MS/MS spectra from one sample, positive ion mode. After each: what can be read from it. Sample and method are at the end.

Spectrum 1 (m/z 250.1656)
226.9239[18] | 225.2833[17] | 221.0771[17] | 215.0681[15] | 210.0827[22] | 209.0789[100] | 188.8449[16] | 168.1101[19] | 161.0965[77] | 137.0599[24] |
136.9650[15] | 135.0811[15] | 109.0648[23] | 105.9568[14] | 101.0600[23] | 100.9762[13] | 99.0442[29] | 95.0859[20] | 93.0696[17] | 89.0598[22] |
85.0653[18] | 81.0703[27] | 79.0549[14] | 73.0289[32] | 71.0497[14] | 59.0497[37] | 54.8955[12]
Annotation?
Tentative composition C11H24NO5+. Another ion of the same compound would help confirm this. Estimated probability 0.85. Retention time: 1.3 min.
Peak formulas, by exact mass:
  59.0497 C3H7O+ (C8H17NO4 lost)
  71.0497 C4H7O+ (C7H17NO4 lost)
  73.0289 C3H5O2+ (C8H19NO3 lost)
  79.0549 C6H7+ (C5H17NO5 lost)
  81.0703 C6H9+ (C5H15NO5 lost)
  85.0653 C5H9O+ (C6H15NO4 lost)
  89.0598 C4H9O2+ (C7H15NO3 lost)
  93.0696 C7H9+ (C4H15NO5 lost)
  95.0859 C7H11+ (C4H13NO5 lost)
  99.0442 C5H7O2+ (C6H17NO3 lost)
  101.0600 C5H9O2+ (C6H15NO3 lost)
  109.0648 C7H9O+ (C4H15NO4 lost)
  135.0811 C9H11O+ (C2H13NO4 lost)
  137.0599 C8H9O2+ (C3H15NO3 lost)
  161.0965 C11H13O+ (H11NO4 lost)

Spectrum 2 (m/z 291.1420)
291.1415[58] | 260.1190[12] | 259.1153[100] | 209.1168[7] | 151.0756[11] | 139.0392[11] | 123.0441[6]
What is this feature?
Tentative composition C11H24NaO7+. Another ion of the same compound would help confirm this. Estimated probability 0.69. Retention time: 1.4 min.
Peak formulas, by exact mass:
  123.0441 C7H7O2+ (C4H17NaO5 lost)
  139.0392 C7H7O3+ (C4H17NaO4 lost)
  151.0756 C9H11O2+ (C2H13NaO5 lost)
  259.1153 C10H20NaO6+ (CH4O lost)
  291.1415 C11H24NaO7+ precursor

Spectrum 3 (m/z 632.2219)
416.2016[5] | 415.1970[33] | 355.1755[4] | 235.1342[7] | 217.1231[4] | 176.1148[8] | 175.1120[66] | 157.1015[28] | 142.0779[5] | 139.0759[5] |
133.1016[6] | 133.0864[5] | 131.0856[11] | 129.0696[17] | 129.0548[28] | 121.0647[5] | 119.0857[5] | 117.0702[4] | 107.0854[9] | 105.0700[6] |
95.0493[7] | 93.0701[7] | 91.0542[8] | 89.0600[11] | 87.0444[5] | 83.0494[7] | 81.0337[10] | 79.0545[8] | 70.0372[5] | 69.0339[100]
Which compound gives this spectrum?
Candidate ion formulas, none certain: C27H38NO16+, score 0.24. By mass alone: 157.1015 C12H13+, 133.1016 C10H13+, 131.0856 C10H11+, 129.0696 C10H9+, 119.0857 C9H11+, 107.0854 C8H11+, 105.0700 C8H9+, 95.0493 C6H7O+, 93.0701 C7H9+, 91.0542 C7H7+, 89.0600 C4H9O2+, 87.0444 C4H7O2+, 83.0494 C5H7O+, 81.0337 C5H5O+, 79.0545 C6H7+, 69.0339 C4H5O+. Retention time: 2.7 min.

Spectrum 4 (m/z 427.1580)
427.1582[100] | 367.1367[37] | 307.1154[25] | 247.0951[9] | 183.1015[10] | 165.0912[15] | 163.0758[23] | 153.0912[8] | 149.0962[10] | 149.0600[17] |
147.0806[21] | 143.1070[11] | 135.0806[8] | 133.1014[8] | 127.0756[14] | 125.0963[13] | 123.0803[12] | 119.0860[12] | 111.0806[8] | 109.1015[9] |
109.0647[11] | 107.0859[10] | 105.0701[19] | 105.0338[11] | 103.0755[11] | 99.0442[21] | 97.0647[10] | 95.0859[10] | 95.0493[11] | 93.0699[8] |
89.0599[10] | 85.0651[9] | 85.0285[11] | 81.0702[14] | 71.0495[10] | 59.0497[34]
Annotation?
Candidate ion formulas, none certain: C18H28NaO10+, score 0.44. Precursor loses C2H4O2 to 367.1367, C6H12O6 to 247.0951. By mass alone: 143.1070 C8H15O2+, 133.1014 C10H13+, 127.0756 C7H11O2+, 125.0963 C8H13O+, 119.0860 C9H11+, 109.1015 C8H13+, 107.0859 C8H11+, 105.0701 C8H9+, 95.0859 C7H11+, 95.0493 C6H7O+, 93.0699 C7H9+, 89.0599 C4H9O2+, 85.0651 C5H9O+, 85.0285 C4H5O2+, 81.0702 C6H9+, 71.0495 C4H7O+, 59.0497 C3H7O+. Retention time: 2.7 min.

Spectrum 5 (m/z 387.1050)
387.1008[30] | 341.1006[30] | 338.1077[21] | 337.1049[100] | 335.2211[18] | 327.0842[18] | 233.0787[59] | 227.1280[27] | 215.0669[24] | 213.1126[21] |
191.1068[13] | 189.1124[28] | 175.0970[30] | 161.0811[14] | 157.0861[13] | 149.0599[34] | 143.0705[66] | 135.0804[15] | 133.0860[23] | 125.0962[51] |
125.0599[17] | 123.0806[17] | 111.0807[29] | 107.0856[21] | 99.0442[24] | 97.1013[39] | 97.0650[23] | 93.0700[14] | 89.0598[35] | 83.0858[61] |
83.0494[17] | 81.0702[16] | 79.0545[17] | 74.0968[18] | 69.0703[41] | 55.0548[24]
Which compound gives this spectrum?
Tentative composition C18H20NaO8+. Estimated probability 0.61. Retention time: 2.8 min.
Peak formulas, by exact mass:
  55.0548 C4H7+
  69.0703 C5H9+
  79.0545 C6H7+
  81.0702 C6H9+
  83.0494 C5H7O+
  83.0858 C6H11+
  89.0598 C4H9O2+
  93.0700 C7H9+
  97.0650 C6H9O+
  97.1013 C7H13+
  99.0442 C5H7O2+
  107.0856 C8H11+
  111.0807 C7H11O+
  123.0806 C8H11O+
  125.0599 C7H9O2+
  125.0962 C8H13O+
  133.0860 C6H13O3+
  135.0804 C9H11O+
  143.0705 C7H11O3+
  149.0599 C9H9O2+
  157.0861 C8H13O3+
  161.0811 C7H13O4+
  175.0970 C8H15O4+
  191.1068 C12H15O2+ (C6H5NaO6 lost)
  213.1126 C11H17O4+ (C7H3NaO4 lost)
  233.0787 C11H14NaO4+ (C7H6O4 lost)
  327.0842 C16H16NaO6+ (C2H4O2 lost)
  341.1006 C17H18NaO6+ (CH2O2 lost)

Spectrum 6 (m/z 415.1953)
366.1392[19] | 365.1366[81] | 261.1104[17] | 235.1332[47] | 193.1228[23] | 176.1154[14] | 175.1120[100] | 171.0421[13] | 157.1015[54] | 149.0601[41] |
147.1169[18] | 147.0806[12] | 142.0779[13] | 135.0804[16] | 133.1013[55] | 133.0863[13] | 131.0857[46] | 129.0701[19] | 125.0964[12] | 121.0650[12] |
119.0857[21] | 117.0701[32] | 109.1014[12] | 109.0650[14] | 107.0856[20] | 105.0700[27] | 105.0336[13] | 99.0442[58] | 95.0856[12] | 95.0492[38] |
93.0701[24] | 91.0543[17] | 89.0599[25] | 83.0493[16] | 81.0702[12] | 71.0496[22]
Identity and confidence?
Tentative composition C20H31O9+. Estimated probability 0.59. Retention time: 3.2 min.
Peak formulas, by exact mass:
  71.0496 C4H7O+
  81.0702 C6H9+
  83.0493 C5H7O+
  89.0599 C4H9O2+
  91.0543 C7H7+
  93.0701 C7H9+
  95.0492 C6H7O+
  95.0856 C7H11+
  99.0442 C5H7O2+
  105.0336 C7H5O+
  105.0700 C8H9+
  107.0856 C8H11+
  109.0650 C7H9O+
  109.1014 C8H13+
  117.0701 C9H9+
  119.0857 C9H11+
  121.0650 C8H9O+
  125.0964 C8H13O+
  129.0701 C10H9+
  131.0857 C10H11+
  133.0863 C6H13O3+
  133.1013 C10H13+
  135.0804 C9H11O+
  142.0779 C11H10+•
  147.0806 C10H11O+
  147.1169 C11H15+
  149.0601 C9H9O2+
  157.1015 C12H13+
  175.1120 C12H15O+
  193.1228 C12H17O2+
  235.1332 C14H19O3+ (C6H12O6 lost)

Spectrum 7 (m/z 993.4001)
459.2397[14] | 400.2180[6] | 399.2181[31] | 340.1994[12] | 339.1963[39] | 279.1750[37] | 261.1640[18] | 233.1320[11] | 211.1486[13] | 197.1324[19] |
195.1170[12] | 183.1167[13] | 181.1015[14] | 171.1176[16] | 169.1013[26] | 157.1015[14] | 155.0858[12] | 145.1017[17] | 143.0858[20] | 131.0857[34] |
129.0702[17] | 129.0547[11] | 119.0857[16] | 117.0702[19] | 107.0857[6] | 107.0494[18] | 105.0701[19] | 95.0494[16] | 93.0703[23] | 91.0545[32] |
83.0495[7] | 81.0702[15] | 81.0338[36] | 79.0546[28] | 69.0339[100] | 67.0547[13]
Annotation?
By mass alone: 171.1176 C13H15+, 169.1013 C13H13+, 157.1015 C12H13+, 155.0858 C12H11+, 145.1017 C11H13+, 143.0858 C11H11+, 131.0857 C10H11+, 129.0702 C10H9+, 119.0857 C9H11+, 117.0702 C9H9+, 107.0857 C8H11+, 107.0494 C7H7O+, 105.0701 C8H9+, 95.0494 C6H7O+, 93.0703 C7H9+, 91.0545 C7H7+, 83.0495 C5H7O+, 81.0702 C6H9+, 81.0338 C5H5O+, 79.0546 C6H7+, 69.0339 C4H5O+, 67.0547 C5H7+. Retention time: 3.2 min.

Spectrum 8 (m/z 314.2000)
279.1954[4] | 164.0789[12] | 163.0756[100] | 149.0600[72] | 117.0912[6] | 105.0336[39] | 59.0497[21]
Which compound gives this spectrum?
By mass alone: 59.0497 C3H7O+. Retention time: 3.3 min.

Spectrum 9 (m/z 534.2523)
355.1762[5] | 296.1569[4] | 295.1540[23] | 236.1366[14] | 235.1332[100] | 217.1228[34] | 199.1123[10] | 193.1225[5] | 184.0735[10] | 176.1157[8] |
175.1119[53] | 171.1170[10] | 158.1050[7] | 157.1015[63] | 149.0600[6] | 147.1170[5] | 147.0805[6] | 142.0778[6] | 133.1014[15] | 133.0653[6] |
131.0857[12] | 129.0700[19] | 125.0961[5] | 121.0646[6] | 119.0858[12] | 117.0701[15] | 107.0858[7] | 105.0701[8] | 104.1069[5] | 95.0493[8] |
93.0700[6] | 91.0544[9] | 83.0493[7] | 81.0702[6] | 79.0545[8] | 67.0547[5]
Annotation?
By mass alone: 171.1170 C13H15+, 157.1015 C12H13+, 133.1014 C10H13+, 131.0857 C10H11+, 129.0700 C10H9+, 119.0858 C9H11+, 117.0701 C9H9+, 107.0858 C8H11+, 105.0701 C8H9+, 104.1069 C5H14NO+, 93.0700 C7H9+, 91.0544 C7H7+, 83.0493 C5H7O+, 81.0702 C6H9+, 79.0545 C6H7+, 67.0547 C5H7+. Retention time: 3.4 min.

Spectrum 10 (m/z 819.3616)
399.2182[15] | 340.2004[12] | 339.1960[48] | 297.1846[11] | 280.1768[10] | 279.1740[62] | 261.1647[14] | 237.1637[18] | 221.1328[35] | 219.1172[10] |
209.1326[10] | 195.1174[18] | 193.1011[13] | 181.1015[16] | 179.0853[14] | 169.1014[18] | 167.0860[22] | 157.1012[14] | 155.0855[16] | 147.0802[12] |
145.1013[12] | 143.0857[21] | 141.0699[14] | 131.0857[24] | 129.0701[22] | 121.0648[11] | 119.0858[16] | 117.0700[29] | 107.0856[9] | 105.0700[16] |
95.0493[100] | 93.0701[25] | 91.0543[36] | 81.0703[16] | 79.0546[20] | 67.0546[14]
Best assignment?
By mass alone: 169.1014 C13H13+, 157.1012 C12H13+, 155.0855 C12H11+, 145.1013 C11H13+, 143.0857 C11H11+, 141.0699 C11H9+, 131.0857 C10H11+, 129.0701 C10H9+, 119.0858 C9H11+, 117.0700 C9H9+, 107.0856 C8H11+, 105.0700 C8H9+, 93.0701 C7H9+, 91.0543 C7H7+, 81.0703 C6H9+, 79.0546 C6H7+, 67.0546 C5H7+. Retention time: 3.6 min.

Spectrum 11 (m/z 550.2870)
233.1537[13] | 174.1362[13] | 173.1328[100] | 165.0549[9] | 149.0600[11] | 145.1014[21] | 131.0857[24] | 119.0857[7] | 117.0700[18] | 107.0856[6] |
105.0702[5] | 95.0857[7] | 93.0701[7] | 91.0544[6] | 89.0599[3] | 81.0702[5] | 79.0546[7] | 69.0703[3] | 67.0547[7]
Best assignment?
Ion C25H44NO12+, likely [M+NH4]+ of C25H40O12; structure open. Estimated probability 0.78. Retention time: 3.6 min.
Peak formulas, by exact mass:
  67.0547 C5H7+
  79.0546 C6H7+
  81.0702 C6H9+
  91.0544 C7H7+
  93.0701 C7H9+
  95.0857 C7H11+
  105.0702 C8H9+
  107.0856 C8H11+
  117.0700 C9H9+
  119.0857 C9H11+
  131.0857 C10H11+
  145.1014 C11H13+
  149.0600 C9H9O2+
  165.0549 C9H9O3+
  173.1328 C13H17+
  233.1537 C15H21O2+

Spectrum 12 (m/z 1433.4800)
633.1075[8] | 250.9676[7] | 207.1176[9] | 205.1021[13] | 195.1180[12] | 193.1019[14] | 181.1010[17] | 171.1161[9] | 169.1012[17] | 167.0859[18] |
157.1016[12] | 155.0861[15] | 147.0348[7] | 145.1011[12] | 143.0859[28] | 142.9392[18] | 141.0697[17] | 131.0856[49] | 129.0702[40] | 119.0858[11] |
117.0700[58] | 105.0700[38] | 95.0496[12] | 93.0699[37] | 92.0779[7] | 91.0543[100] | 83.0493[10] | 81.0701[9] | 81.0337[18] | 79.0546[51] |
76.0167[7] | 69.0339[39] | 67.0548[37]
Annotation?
By mass alone: 171.1161 C13H15+, 169.1012 C13H13+, 157.1016 C12H13+, 155.0861 C12H11+, 145.1011 C11H13+, 143.0859 C11H11+, 141.0697 C11H9+, 131.0856 C10H11+, 129.0702 C10H9+, 119.0858 C9H11+, 117.0700 C9H9+, 105.0700 C8H9+, 95.0496 C6H7O+, 93.0699 C7H9+, 91.0543 C7H7+, 83.0493 C5H7O+, 81.0701 C6H9+, 81.0337 C5H5O+, 79.0546 C6H7+, 69.0339 C4H5O+, 67.0548 C5H7+. Retention time: 3.6 min.

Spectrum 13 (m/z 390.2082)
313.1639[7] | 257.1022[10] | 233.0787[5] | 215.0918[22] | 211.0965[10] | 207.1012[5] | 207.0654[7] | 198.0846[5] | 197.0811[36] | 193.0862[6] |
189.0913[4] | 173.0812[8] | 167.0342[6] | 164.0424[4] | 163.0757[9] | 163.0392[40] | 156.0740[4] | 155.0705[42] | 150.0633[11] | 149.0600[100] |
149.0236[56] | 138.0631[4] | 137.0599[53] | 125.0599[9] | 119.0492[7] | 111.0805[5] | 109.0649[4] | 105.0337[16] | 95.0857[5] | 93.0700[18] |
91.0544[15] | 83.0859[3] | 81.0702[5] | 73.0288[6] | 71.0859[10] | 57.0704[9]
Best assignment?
By mass alone: 155.0705 C8H11O3+, 93.0700 C7H9+, 91.0544 C7H7+, 81.0702 C6H9+, 73.0288 C3H5O2+, 71.0859 C5H11+, 57.0704 C4H9+. Retention time: 3.7 min.

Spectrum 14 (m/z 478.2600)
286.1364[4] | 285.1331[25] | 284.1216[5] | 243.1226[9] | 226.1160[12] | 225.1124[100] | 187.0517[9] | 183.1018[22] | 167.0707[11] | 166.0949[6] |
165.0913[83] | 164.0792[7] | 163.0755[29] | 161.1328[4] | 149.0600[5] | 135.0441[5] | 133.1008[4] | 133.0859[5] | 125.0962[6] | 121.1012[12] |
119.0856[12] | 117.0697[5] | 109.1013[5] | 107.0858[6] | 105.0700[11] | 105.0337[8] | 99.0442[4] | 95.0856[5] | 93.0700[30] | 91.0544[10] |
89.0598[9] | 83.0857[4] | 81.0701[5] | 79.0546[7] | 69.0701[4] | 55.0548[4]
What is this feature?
By mass alone: 121.1012 C9H13+, 119.0856 C9H11+, 107.0858 C8H11+, 105.0700 C8H9+, 93.0700 C7H9+, 91.0544 C7H7+, 89.0598 C4H9O2+, 79.0546 C6H7+. Retention time: 3.8 min.

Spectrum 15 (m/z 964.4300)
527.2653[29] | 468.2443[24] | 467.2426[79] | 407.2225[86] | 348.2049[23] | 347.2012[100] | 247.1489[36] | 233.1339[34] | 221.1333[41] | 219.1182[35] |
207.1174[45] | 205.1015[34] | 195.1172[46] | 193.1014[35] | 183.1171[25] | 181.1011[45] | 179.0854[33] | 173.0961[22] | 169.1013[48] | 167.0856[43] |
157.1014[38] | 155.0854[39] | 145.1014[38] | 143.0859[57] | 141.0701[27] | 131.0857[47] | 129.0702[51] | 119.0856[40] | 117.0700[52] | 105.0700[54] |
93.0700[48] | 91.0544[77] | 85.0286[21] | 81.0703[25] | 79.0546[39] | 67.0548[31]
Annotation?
By mass alone: 169.1013 C13H13+, 157.1014 C12H13+, 155.0854 C12H11+, 145.1014 C11H13+, 143.0859 C11H11+, 141.0701 C11H9+, 131.0857 C10H11+, 129.0702 C10H9+, 119.0856 C9H11+, 117.0700 C9H9+, 105.0700 C8H9+, 93.0700 C7H9+, 91.0544 C7H7+, 85.0286 C4H5O2+, 81.0703 C6H9+, 79.0546 C6H7+, 67.0548 C5H7+. Retention time: 3.8 min.

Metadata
Species: Homo sapiens
Acquired on: Q Exactive
Extract: ethanol-water (9:1)
Material: feces
Time: day 6
Method: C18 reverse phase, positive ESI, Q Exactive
